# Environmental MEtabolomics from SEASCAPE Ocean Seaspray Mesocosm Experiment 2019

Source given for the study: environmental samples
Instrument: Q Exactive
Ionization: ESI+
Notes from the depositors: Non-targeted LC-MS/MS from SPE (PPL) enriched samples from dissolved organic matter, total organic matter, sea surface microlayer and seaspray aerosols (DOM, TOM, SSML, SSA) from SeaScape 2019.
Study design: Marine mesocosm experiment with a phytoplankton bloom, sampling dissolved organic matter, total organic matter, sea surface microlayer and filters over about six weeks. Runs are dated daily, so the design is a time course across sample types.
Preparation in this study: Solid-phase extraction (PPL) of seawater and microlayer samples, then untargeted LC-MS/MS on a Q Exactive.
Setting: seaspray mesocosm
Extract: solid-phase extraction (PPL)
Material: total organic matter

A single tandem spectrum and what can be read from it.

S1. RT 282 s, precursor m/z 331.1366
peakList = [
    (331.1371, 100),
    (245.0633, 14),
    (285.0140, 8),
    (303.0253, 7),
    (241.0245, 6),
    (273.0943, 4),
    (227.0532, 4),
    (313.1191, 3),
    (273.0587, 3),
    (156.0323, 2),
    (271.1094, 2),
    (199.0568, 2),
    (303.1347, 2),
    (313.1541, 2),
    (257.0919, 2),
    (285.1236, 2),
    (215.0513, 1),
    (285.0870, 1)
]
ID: Ion formula C13H24NaO8+; adduct and structure open. This scan alone may not settle the call.
